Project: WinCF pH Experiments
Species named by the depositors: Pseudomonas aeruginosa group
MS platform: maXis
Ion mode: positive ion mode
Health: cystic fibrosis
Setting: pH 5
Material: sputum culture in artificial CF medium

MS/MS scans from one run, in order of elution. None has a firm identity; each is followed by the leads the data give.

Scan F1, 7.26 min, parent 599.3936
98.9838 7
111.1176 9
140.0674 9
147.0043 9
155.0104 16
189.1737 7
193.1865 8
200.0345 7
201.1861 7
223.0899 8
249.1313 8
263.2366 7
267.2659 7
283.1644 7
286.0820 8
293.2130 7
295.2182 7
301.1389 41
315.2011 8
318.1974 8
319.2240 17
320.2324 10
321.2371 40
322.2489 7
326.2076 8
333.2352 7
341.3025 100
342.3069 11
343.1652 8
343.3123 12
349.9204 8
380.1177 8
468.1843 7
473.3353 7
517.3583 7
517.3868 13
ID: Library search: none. No formula scored well. By mass alone: 111.1176 C8H15+.

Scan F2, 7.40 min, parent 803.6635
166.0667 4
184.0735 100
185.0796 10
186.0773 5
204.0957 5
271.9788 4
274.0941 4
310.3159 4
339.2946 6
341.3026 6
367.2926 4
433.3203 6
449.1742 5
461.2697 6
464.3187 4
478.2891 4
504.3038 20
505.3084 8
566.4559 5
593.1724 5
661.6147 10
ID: Tentative composition C45H92N2O7P+. Confidence 0.83.
Peak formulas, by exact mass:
  184.0735: C5H15NO4P+
  341.3026: C21H41O3+
  367.2926: C21H39N2O3+
  478.2891: C23H45NO7P+
  566.4559: C30H65NO6P+

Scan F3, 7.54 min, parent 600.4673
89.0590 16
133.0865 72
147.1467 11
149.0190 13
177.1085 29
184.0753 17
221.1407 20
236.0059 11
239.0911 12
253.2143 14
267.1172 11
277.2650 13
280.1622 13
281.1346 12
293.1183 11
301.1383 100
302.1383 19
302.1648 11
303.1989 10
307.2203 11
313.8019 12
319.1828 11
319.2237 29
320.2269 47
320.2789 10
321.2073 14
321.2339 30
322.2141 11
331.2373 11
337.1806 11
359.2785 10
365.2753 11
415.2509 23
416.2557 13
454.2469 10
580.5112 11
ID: The ion is C30H66NO10+.

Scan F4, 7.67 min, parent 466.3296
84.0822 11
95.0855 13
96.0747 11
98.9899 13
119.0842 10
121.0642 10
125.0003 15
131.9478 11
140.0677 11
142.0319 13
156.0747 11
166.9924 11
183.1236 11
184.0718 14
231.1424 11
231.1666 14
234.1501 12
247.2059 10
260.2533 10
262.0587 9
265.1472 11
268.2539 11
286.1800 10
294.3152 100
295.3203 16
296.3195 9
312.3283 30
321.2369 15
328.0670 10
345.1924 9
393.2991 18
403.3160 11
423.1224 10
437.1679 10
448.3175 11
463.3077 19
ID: Tentative composition C23H49NO6P+.

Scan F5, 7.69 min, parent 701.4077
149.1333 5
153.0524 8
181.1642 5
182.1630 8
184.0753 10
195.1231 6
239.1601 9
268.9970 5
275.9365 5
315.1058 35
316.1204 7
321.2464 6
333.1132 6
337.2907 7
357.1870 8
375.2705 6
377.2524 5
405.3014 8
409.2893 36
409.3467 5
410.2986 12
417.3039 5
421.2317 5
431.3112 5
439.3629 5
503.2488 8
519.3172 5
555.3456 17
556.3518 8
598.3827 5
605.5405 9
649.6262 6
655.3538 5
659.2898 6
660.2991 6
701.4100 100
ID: Tentative composition C34H62NaO13+. Likely class: Fatty Acyls. Confidence 0.60.
Peak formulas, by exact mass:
  149.1333: C11H17+
  153.0524: C6H10NaO3+
  195.1231: C8H19O5+
  239.1601: C12H24NaO3+
  337.2907: C25H37+
  357.1870: C16H30NaO7+
  377.2524: C19H37O7+
  405.3014: C25H41O4+
  409.2893: C22H42NaO5+
  431.3112: C25H44NaO4+
  519.3172: C26H47O10+ loss of C8H15NaO3
  701.4100: C34H62NaO13+ precursor
Structure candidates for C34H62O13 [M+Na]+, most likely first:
  12% CCCCCCCCC(CC(=O)O)OC(=O)CC(CCCCCCCC)OC1OC(C)C(O)C(O)C1OC1OC(C)C(O)C(O)C1O
  6% CCCCCCCCCC(CC(=O)O)OC(=O)CC(CCCCCCC)OC1OC(C)C(O)C(O)C1OC1OC(C)C(O)C(O)C1O
  5% CCCCCCCC(C)(CC(=O)O)OC(=O)CC(C)(CCCCCCC)OC1OC(C)C(O)C(O)C1OC1OC(C)C(O)C(O)C1O
  5% CCCCCCCCCC(CC(=O)OC(CCCCCCC)CC(=O)O)OC1OC(C)C(O)C(O)C1OC1OC(C)C(O)C(O)C1O
  72% not listed

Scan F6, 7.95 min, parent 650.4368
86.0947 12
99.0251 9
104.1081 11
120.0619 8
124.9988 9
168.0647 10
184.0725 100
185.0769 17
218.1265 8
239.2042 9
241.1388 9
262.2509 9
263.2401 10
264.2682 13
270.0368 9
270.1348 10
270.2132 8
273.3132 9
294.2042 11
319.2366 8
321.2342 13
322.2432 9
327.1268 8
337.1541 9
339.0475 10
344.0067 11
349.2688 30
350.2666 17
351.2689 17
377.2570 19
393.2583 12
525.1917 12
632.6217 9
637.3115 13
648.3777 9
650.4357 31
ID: Tentatively the lipid PC 25:1;O (C33H64NO9P, [M+H]+). Confidence 0.58.
Peak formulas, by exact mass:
  124.9988: C2H6O4P+
  168.0647: C8H10NO3+
  184.0725: C5H15NO4P+
  262.2509: C18H32N+
  264.2682: C18H34N+
  270.0368: C7H13NO8P+
  270.1348: C13H20NO5+
  337.1541: C18H26O4P+
  350.2666: C21H36NO3+
  351.2689: C25H35O+
  650.4357: C33H65NO9P+ precursor

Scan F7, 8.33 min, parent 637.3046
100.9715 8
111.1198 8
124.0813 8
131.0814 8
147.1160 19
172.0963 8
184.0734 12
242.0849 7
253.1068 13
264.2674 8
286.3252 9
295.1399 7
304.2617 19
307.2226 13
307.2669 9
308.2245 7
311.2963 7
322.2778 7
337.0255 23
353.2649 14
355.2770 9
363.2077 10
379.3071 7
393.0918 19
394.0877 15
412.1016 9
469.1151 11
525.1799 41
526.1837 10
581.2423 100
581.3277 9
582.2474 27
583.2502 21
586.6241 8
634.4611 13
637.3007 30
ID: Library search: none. No formula scored well. Neutral losses: C4H8 to 581.2423. By mass alone: 147.1160 C11H15+.

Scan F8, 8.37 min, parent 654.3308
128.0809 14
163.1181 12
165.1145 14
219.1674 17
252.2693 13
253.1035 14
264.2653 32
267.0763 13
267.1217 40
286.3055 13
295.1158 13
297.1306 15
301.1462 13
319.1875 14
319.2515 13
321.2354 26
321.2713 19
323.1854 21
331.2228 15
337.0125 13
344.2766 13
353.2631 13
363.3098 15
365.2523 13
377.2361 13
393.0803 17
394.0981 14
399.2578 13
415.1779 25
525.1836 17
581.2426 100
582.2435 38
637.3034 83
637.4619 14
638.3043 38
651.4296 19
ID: Tentative composition C33H54NO8P2+. The call may need more than this one scan. Confidence 0.54.
Peak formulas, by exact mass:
  165.1145: C10H15NO+•
  252.2693: C17H34N+
  267.1217: C14H19O5+
  319.2515: C20H33NO2+•
  323.1854: C18H27O5+
  363.3098: C20H43O5+
  377.2361: C19H39O3P2+
  394.0981: C18H22NO5P2+
  415.1779: C20H33O5P2+
  581.2426: C29H43O8P2+ loss of C4H11N
  637.3034: C33H51O8P2+ loss of NH3
Structure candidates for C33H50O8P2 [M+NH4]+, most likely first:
  25% CC(C)(C)c1ccc(OP2(=O)OCC3(CO2)COP(=O)(Oc2ccc(C(C)(C)C)cc2C(C)(C)C)OC3)c(C(C)(C)C)c1
  75% not listed

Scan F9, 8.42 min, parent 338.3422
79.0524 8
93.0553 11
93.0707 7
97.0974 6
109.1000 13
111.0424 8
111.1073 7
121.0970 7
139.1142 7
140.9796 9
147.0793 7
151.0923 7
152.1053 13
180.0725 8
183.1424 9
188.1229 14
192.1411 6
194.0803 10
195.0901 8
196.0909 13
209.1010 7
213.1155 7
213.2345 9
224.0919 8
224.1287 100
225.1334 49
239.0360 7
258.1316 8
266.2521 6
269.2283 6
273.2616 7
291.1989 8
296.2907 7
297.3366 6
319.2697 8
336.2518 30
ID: Tentative composition C22H44NO+. The call may need more than this one scan. Much of the strong signal is not assigned to this ion.

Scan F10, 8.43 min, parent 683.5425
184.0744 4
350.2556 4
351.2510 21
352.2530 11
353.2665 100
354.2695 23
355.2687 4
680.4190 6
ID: The ion is C38H76NaO8+. This scan alone may not settle the call. Confidence 0.92.

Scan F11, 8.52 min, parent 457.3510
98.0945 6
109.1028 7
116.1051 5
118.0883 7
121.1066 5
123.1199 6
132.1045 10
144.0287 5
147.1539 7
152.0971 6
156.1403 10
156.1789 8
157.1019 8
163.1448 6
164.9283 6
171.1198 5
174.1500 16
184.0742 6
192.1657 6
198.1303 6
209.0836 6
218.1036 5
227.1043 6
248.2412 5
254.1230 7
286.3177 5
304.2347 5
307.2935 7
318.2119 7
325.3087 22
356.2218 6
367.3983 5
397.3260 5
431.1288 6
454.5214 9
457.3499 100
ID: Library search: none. No formula scored well. Neutral losses: C5H8O4 to 325.3087. By mass alone: 157.1019 C12H13+.

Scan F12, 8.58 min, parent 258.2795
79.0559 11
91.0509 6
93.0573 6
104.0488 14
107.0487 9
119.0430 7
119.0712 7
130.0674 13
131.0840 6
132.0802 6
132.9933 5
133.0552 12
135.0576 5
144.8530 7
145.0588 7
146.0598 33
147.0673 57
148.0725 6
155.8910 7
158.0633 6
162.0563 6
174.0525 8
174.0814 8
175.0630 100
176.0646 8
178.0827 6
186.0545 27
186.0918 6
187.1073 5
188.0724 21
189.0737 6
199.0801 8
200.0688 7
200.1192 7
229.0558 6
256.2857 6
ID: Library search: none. No formula scored well.

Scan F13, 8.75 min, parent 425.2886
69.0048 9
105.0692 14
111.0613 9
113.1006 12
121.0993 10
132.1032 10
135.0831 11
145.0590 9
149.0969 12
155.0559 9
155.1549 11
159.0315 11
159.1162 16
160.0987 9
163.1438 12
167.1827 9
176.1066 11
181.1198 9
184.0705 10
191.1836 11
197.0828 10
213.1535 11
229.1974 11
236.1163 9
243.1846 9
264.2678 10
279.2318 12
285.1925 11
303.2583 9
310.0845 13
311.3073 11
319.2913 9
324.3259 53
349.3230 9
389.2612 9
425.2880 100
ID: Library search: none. No formula scored well. Neutral losses: C6H10O4 to 279.2318. By mass alone: 163.1438 C7H19N2O2+, 159.1162 C12H15+, 155.1549 C9H19N2+, 149.0969 C10H13O+, 105.0692 C8H9+.

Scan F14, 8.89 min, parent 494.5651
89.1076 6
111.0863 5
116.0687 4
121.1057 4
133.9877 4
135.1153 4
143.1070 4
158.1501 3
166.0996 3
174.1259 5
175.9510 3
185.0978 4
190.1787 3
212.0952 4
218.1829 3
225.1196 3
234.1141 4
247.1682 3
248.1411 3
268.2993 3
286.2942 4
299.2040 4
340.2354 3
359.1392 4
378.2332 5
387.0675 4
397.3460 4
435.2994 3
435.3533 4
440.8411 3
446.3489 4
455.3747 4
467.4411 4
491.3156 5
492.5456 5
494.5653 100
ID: Tentative composition C34H72N+. This scan alone may not settle the call.

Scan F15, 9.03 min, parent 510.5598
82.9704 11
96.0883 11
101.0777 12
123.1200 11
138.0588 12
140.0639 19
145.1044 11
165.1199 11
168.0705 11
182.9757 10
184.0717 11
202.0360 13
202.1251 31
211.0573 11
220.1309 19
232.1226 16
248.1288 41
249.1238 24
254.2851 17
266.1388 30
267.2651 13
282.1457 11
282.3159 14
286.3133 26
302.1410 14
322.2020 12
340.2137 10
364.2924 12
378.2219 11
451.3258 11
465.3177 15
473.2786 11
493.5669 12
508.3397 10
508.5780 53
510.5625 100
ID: Tentative composition C34H72NO+. This scan alone may not settle the call. Much of the strong signal is not assigned to this ion.
